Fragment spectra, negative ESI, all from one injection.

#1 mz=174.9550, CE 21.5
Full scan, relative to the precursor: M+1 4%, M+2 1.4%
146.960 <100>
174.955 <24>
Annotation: Likely inorganic or metal-containing ion. RT 13 s.

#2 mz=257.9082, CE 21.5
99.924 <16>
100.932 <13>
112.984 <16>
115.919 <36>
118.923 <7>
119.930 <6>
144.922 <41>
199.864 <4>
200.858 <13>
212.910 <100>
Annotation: Likely inorganic or metal-containing ion. RT 13 s.

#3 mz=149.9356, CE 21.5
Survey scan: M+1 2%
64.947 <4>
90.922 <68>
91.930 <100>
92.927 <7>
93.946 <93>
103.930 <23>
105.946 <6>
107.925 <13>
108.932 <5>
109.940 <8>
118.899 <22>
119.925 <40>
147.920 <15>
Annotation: Likely inorganic or metal-containing ion. RT 13 s.

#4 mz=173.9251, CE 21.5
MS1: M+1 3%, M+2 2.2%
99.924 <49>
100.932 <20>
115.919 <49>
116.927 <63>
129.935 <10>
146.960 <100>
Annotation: Likely inorganic or metal-containing ion. RT 14 s.

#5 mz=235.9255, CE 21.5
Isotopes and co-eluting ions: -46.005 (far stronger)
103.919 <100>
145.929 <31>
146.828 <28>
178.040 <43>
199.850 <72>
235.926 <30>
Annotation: Likely inorganic or metal-containing ion. RT 14 s.

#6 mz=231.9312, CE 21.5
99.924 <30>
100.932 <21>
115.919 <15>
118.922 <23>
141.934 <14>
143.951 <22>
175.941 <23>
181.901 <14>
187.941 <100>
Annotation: Likely inorganic or metal-containing ion. RT 14 s.

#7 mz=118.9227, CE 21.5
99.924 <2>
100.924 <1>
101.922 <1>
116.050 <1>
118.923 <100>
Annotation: Likely inorganic or metal-containing ion. RT 14 s.

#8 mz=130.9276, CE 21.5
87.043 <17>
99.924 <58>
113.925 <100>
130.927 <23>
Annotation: Likely inorganic or metal-containing ion. RT 15 s.

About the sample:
Species: Solanum lycopersicum
Instrument: Thermo Q Exactive Plus Orbitrap
Method: C30 reversed phase, negative mode
Extract: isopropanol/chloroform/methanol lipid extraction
Strain: Moneymaker
Treatment: hypoxia (48 h waterlogging)
Material: roots
This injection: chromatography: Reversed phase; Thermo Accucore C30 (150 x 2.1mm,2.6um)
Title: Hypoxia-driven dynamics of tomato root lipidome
